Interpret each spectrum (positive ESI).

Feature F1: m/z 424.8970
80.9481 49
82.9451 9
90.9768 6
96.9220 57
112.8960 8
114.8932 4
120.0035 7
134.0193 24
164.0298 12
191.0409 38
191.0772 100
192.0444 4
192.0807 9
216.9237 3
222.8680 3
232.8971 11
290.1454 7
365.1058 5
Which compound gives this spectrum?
Likely inorganic or metal-containing ion. A better scan would help confirm this. (p = 0.78). Elutes at 0.2 min.

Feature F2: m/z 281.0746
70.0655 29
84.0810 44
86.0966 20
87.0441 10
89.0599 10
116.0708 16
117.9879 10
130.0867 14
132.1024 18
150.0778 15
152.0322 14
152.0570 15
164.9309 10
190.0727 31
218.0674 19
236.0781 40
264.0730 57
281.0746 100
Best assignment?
Best ion formula, uncertain: C10H14N2NaO6+. Another ion of the same compound would help confirm this. (p = 0.71). Elutes at 0.4 min.
Assigned peaks: 70.0655 C4H8N+; 84.0810 C5H10N+ (loss of C5H4NNaO6); 86.0966 C5H12N+ (loss of C5H2NNaO6); 87.0441 C4H7O2+ (loss of C6H7N2NaO4); 89.0599 C4H9O2+ (loss of C6H5N2NaO4); 116.0708 C5H10NO2+ (loss of C5H4NNaO4); 130.0867 C6H12NO2+ (loss of C4H2NNaO4); 152.0322 C5H7NNaO3+ (loss of C5H7NO3); 218.0674 C9H11N2NaO3+•; 236.0781 C9H13N2NaO4+•; 264.0730 C10H13N2NaO5+•; 281.0746 C10H14N2NaO6+ precursor

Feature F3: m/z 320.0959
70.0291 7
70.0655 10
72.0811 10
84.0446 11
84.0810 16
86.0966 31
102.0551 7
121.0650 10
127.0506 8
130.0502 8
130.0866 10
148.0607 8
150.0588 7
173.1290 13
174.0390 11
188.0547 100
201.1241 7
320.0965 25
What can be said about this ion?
Precursor loses C5H8O4 to 188.0547, C6H10O4 to 174.0390. Small ions: 130.0866 C6H12NO2+, 130.0502 C5H8NO3+, 127.0506 C5H7N2O2+, 121.0650 C8H9O+, 102.0551 C4H8NO2+, 86.0966 C5H12N+, 84.0810 C5H10N+, 84.0446 C4H6NO+, 72.0811 C4H10N+, 70.0655 C4H8N+, 70.0291 C3H4NO+. Often a marker: 86.0966 (leucine or isoleucine immonium), 84.0810 (lysine or pipecolate immonium); isomers are possible. No confident formula. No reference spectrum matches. Elutes at 0.5 min.

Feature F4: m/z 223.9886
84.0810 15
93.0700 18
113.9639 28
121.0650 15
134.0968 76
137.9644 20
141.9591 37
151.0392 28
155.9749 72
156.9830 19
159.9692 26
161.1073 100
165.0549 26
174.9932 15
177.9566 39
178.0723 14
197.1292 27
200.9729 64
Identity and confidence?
No confident formula. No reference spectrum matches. Elutes at 1.3 min.

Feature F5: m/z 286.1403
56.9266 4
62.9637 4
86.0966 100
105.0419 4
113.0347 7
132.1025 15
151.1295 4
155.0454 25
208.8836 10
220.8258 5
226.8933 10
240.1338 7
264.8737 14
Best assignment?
Ion C12H20N3O5+, likely [M+H]+ of C12H19N3O5; structure open. (p = 0.74). Elutes at 1.5 min.
Assigned peaks: 86.0966 C5H12N+; 113.0347 C4H5N2O2+ (loss of C8H15NO3); 132.1025 C6H14NO2+ (loss of C6H6N2O3); 155.0454 C6H7N2O3+ (loss of C6H13NO2); 240.1338 C11H18N3O3+ (loss of CH2O2)
Chance of each structure for C12H19N3O5 [M+H]+: 0.35 CC(C)CC(NC(=O)CCC1NC(=O)NC1=O)C(=O)O; 0.03 CCC(C)C(NC(=O)CCC1NC(=O)NC1=O)C(=O)O (in silico); 0.62 not listed

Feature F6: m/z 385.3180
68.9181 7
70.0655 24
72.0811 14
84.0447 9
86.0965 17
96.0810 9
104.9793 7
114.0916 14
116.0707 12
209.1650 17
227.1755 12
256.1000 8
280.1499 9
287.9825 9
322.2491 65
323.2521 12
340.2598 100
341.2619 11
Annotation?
Precursor loses C2H7N to 340.2598. Small ions: 116.0707 C5H10NO2+, 114.0916 C6H12NO+, 96.0810 C6H10N+, 86.0965 C5H12N+, 84.0447 C4H6NO+, 72.0811 C4H10N+, 70.0655 C4H8N+. Often a marker: 86.0965 (leucine or isoleucine immonium), 70.0655 (proline immonium); isomers are possible. Candidate ion formulas, none certain: C20H41N4O3+, score 0.18. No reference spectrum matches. Elutes at 2.4 min.

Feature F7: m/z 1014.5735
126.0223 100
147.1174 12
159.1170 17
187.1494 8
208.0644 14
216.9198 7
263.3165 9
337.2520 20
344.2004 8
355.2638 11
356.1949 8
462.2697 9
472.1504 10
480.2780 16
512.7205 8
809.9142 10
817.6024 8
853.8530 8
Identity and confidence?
Small ions: 159.1170 C12H15+, 147.1174 C11H15+. No confident formula. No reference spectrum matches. Elutes at 3.4 min.

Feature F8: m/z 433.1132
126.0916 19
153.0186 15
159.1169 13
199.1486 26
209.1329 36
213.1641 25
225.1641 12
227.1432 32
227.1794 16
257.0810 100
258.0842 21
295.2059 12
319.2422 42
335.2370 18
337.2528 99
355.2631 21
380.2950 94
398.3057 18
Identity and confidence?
Ion formula C21H21O10+; adduct and structure open. Some main peaks are unassigned, so the spectrum may be mixed. Elutes at 3.6 min.

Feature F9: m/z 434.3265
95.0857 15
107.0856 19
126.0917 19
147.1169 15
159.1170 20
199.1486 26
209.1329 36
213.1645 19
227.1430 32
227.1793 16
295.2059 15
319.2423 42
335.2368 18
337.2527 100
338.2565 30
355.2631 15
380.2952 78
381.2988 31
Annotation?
Tentatively CC(CCC(=O)OCCN)C1CCC2C3C(O)CC4CC(O)CCC4(C)C3CC(O)C12C (C26H45NO5, [M+H-H2O]+). Class: Steroids and steroid derivatives. (p = 0.68). Elutes at 3.6 min.
Assigned peaks: 95.0857 C7H11+; 107.0856 C8H11+; 126.0917 C7H12NO+; 147.1169 C11H15+; 159.1170 C12H15+; 199.1486 C15H19+; 209.1329 C16H17+; 213.1645 C16H21+; 227.1430 C16H19O+; 227.1793 C17H23+; 319.2423 C24H31+ (loss of C2H13NO4); 335.2368 C24H31O+ (loss of C2H13NO3); 337.2527 C24H33O+ (loss of C2H11NO3); 355.2631 C24H35O2+ (loss of C2H9NO2); 380.2952 C26H38NO+ (loss of 3 H2O)
Chance of each structure for C26H45NO5 [M+H-H2O]+: 0.68 CC(CCC(=O)OCCN)C1CCC2C3C(O)CC4CC(O)CCC4(C)C3CC(O)C12C; 0.32 not listed

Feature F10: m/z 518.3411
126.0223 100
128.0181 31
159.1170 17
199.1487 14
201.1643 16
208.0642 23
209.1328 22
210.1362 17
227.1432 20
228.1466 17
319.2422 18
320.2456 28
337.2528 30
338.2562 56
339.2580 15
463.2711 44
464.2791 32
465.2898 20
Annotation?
Small ions: 159.1170 C12H15+. No confident formula. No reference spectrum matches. Elutes at 3.6 min.

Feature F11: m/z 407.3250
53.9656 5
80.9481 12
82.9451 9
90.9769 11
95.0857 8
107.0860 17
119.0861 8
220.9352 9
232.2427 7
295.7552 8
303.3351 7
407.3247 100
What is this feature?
Ion formula C22H44N2NaO3+; adduct and structure open. Another ion of the same compound would help confirm this. Elutes at 4.1 min.

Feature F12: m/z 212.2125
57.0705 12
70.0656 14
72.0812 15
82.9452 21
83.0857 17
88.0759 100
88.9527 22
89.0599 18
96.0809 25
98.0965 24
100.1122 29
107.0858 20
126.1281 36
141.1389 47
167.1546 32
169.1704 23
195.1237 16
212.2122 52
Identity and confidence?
Precursor loses C2H7N to 167.1546. Small ions: 169.1704 C10H21N2+, 167.1546 C10H19N2+, 141.1389 C8H17N2+, 126.1281 C8H16N+, 100.1122 C6H14N+, 98.0965 C6H12N+, 96.0809 C6H10N+, 83.0857 C6H11+, 72.0812 C4H10N+, 70.0656 C4H8N+, 57.0705 C4H9+. No confident formula. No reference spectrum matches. Elutes at 4.4 min.

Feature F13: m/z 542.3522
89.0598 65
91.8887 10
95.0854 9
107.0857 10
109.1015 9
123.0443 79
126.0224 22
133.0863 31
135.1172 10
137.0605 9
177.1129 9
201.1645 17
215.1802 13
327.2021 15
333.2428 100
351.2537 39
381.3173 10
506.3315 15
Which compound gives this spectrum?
Best ion formula, uncertain: C29H52NO6S+. (p = 0.55). Elutes at 4.6 min.
Assigned peaks: 95.0854 C7H11+; 107.0857 C8H11+; 109.1015 C8H13+; 123.0443 C7H7O2+; 126.0224 C2H8NO3S+; 135.1172 C10H15+; 137.0605 C8H9O2+; 201.1645 C15H21+; 215.1802 C16H23+; 333.2428 C21H33O3+; 351.2537 C21H35O4+ (loss of C8H17NO2S); 381.3173 C27H41O+ (loss of C2H11NO5S); 506.3315 C29H48NO4S+ (loss of 2 H2O)
Chance of each structure for C29H51NO6S [M+H]+: 0.22 3alpha,7alpha-dihydroxy-5beta-cholestan-26-oyl taurine, CC(CCCC(C)C1CCC2C3C(O)CC4CC(O)CCC4(C)C3CCC12C)C(=O)NCCS(=O)(=O)O; 0.78 not listed

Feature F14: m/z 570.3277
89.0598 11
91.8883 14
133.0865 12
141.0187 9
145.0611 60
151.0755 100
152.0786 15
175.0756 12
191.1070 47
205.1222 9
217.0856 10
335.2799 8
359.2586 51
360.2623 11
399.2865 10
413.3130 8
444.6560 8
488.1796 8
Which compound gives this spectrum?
Ion C29H48NO10+, likely [M+NH4]+ of C29H44O10; structure open. (p = 0.89). Elutes at 4.7 min.
Assigned peaks: 89.0598 C4H9O2+; 133.0865 C6H13O3+; 141.0187 C6H5O4+; 151.0755 C9H11O2+; 175.0756 C11H11O2+; 191.1070 C12H15O2+; 205.1222 C13H17O2+; 217.0856 C13H13O3+; 335.2799 C18H39O5+; 359.2586 C23H35O3+

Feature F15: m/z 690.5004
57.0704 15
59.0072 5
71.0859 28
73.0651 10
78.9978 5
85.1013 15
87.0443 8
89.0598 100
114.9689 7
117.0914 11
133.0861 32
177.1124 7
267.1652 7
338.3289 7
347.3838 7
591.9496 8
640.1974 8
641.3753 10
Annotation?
Tentatively CCCCCCCCCOCCOCCOCCOCCOCCOCCOCCOCCOCCOCCOCCOCCO (C33H68O13, [M+NH4]+). (p = 0.50). Elutes at 5.0 min.
Assigned peaks: 57.0704 C4H9+; 71.0859 C5H11+; 73.0651 C4H9O+; 85.1013 C6H13+; 87.0443 C4H7O2+; 89.0598 C4H9O2+; 117.0914 C6H13O2+; 133.0861 C6H13O3+; 177.1124 C8H17O4+
Chance of each structure for C33H68O13 [M+NH4]+: 0.50 CCCCCCCCCOCCOCCOCCOCCOCCOCCOCCOCCOCCOCCOCCOCCO; 0.50 not listed

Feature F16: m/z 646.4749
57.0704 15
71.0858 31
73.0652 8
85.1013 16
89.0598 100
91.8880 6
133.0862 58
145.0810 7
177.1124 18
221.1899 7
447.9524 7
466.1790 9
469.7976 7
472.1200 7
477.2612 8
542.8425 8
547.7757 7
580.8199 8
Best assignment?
Ion C31H68NO12+, likely [M+NH4]+ of C31H64O12; structure open. Class: Organooxygen compounds. (p = 0.88). Elutes at 5.0 min.
Assigned peaks: 57.0704 C4H9+; 71.0858 C5H11+; 73.0652 C4H9O+; 85.1013 C6H13+; 89.0598 C4H9O2+; 133.0862 C6H13O3+; 177.1124 C8H17O4+; 221.1899 C15H25O+
Chance of each structure for C31H64O12 [M+NH4]+: 0.46 CCCCCCCCCOCCOCCOCCOCCOCCOCCOCCOCCOCCOCCOCCO; 0.54 not listed

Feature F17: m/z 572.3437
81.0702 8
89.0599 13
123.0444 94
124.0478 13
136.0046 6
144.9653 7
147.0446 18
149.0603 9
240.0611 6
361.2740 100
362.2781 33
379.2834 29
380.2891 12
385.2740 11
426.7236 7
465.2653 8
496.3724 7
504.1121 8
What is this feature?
Small ions: 123.0444 C7H7O2+, 89.0599 C4H9O2+, 81.0702 C6H9+. No confident formula. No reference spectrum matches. Elutes at 5.0 min.

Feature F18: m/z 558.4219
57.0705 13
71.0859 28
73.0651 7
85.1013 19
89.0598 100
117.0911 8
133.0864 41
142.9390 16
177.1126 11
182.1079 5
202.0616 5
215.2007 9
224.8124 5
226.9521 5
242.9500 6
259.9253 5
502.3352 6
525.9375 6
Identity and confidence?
Tentatively CCCCCCCCCOCCOCCOCCOCCOCCOCCOCCOCCOCCO (C27H56O10, [M+NH4]+). Class: Organooxygen compounds. (p = 0.52). Elutes at 5.0 min.
Assigned peaks: 57.0705 C4H9+; 71.0859 C5H11+; 73.0651 C4H9O+; 85.1013 C6H13+; 89.0598 C4H9O2+; 117.0911 C6H13O2+; 133.0864 C6H13O3+; 177.1126 C8H17O4+; 215.2007 C13H27O2+
Chance of each structure for C27H56O10 [M+NH4]+: 0.52 CCCCCCCCCOCCOCCOCCOCCOCCOCCOCCOCCOCCO; 0.48 not listed

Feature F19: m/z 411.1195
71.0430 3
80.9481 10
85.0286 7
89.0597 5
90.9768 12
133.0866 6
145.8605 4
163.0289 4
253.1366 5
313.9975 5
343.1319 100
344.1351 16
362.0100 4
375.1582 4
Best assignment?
Small ions: 133.0866 C6H13O3+, 85.0286 C4H5O2+. No confident formula. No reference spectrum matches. Elutes at 5.1 min.

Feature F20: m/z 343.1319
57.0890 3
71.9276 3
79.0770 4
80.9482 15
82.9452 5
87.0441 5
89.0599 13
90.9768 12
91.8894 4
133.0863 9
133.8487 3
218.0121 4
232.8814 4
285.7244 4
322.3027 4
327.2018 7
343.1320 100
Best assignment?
Small ions: 133.0863 C6H13O3+, 89.0599 C4H9O2+, 87.0441 C4H7O2+. Often a marker: 133.0863 (polyethylene glycol unit), 89.0599 (polyethylene glycol unit); isomers are possible. No confident formula. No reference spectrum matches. Elutes at 5.1 min.

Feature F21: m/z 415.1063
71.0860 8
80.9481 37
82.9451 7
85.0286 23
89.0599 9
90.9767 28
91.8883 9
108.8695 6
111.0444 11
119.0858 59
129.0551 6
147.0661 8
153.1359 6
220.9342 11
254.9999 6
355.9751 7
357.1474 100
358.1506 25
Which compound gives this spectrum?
Small ions: 129.0551 C6H9O3+, 119.0858 C9H11+, 111.0444 C6H7O2+, 89.0599 C4H9O2+, 85.0286 C4H5O2+, 71.0860 C5H11+. No confident formula. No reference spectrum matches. Elutes at 5.5 min.

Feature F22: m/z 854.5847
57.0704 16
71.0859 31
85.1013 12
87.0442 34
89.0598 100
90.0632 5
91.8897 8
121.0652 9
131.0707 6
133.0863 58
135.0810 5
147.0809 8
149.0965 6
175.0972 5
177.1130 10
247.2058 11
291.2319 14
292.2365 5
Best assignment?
Tentatively CCCCCCCCCc1ccc(OCCOCCOCCOCCOCCOCCOCCOCCOCCOCCOCCOCCOCCOCCO)cc1 or a related isomer (C43H80O15, [M+NH4]+). Class: Phenol ethers. (p = 0.52). Elutes at 5.7 min.
Assigned peaks: 57.0704 C4H9+; 71.0859 C5H11+; 85.1013 C6H13+; 87.0442 C4H7O2+; 89.0598 C4H9O2+; 121.0652 C8H9O+; 131.0707 C6H11O3+; 133.0863 C6H13O3+; 135.0810 C9H11O+; 147.0809 C10H11O+; 149.0965 C10H13O+; 175.0972 C8H15O4+; 177.1130 C8H17O4+; 247.2058 C17H27O+; 291.2319 C19H31O2+
Chance of each structure for C43H80O15 [M+NH4]+: 0.33 CCCCCCCCCc1ccc(OCCOCCOCCOCCOCCOCCOCCOCCOCCOCCOCCOCCOCCOCCO)cc1; 0.06 CCC(C)CCC(CC)c1ccc(OCCOCCOCCOCCOCCOCCOCCOCCOCCOCCOCCOCCOCCOCCO)cc1; 0.04 CCCCCCC(C)(C)c1ccc(OCCOCCOCCOCCOCCOCCOCCOCCOCCOCCOCCOCCOCCOCCO)cc1; 0.57 not listed

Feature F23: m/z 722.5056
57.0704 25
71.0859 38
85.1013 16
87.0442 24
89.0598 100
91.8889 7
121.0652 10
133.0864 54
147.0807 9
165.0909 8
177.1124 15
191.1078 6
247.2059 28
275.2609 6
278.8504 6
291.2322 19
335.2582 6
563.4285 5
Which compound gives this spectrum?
Tentatively CCCCCCCCCc1ccc(OCCOCCOCCOCCOCCOCCOCCOCCOCCOCCOCCO)cc1 or a related isomer (C37H68O12, [M+NH4]+). Class: Phenol ethers. (p = 0.52). Elutes at 5.7 min.
Assigned peaks: 57.0704 C4H9+; 71.0859 C5H11+; 85.1013 C6H13+; 87.0442 C4H7O2+; 89.0598 C4H9O2+; 121.0652 C8H9O+; 133.0864 C6H13O3+; 147.0807 C10H11O+; 165.0909 C10H13O2+; 177.1124 C8H17O4+; 191.1078 C12H15O2+; 247.2059 C17H27O+; 291.2322 C19H31O2+; 335.2582 C21H35O3+
Chance of each structure for C37H68O12 [M+NH4]+: 0.37 CCCCCCCCCc1ccc(OCCOCCOCCOCCOCCOCCOCCOCCOCCOCCOCCO)cc1; 0.11 CCCCCCC(C)(C)c1ccc(OCCOCCOCCOCCOCCOCCOCCOCCOCCOCCOCCO)cc1; 0.06 CCC(C)CCC(CC)c1ccc(OCCOCCOCCOCCOCCOCCOCCOCCOCCOCCOCCO)cc1; 0.46 not listed

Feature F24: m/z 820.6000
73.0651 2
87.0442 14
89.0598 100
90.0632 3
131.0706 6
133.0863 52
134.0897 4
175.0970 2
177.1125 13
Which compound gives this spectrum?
Tentatively CCCCCCCCCCCCOCCOCCOCCOCCOCCOCCOCCOCCOCCOCCOCCOCCOCCOCCO or a related isomer (C40H82O15, [M+NH4]+). Class: Organooxygen compounds. (p = 0.54). Elutes at 5.7 min.
Assigned peaks: 87.0442 C4H7O2+; 89.0598 C4H9O2+; 131.0706 C6H11O3+; 133.0863 C6H13O3+; 177.1125 C8H17O4+
Chance of each structure for C40H82O15 [M+NH4]+: 0.54 CCCCCCCCCCCCOCCOCCOCCOCCOCCOCCOCCOCCOCCOCCOCCOCCOCCOCCO; 0.46 not listed

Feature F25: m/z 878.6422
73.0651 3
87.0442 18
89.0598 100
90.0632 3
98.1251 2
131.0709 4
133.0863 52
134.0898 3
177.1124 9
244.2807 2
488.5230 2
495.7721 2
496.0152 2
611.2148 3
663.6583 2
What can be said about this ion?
Best ion formula, uncertain: C43H92NO16+. (p = 0.62). Elutes at 6.0 min.
Assigned peaks: 87.0442 C4H7O2+; 89.0598 C4H9O2+; 131.0709 C6H11O3+; 133.0863 C6H13O3+; 177.1124 C8H17O4+
Chance of each structure for C43H88O16 [M+NH4]+: 0.34 CCCCCCCCCCCCCOCCOCCOCCOCCOCCOCCOCCOCCOCCOCCOCCOCCOCCOCCOCCO; 0.66 not listed

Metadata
Organism: Mus musculus
Instrument: Q Exactive
Treatment: mono-colonized with Bacteroides thetatiotaomicron
Material: feces
Dataset: Mono-Colonized GF Reporter Mice
